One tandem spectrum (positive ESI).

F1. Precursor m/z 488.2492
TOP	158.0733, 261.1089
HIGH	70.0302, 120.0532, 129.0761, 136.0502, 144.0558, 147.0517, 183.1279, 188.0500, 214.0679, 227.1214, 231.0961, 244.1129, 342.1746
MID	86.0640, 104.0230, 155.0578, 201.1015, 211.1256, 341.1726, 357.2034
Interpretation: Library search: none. No formula scored well. Small ions: 144.0558 C8H6N3+. tR 82 s.

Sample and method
Organism: Propionibacterium sp.
MS platform: impact HD
Preparation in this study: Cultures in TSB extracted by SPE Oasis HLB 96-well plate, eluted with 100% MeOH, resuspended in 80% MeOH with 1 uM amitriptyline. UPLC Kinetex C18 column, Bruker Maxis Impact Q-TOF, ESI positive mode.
Run details: extract: SPE HLB, 100% MeOH elution; setting: human skin isolate; medium: TSB; material: culture extract of skin isolate
Dataset: Human Skin Microbiome Isolates
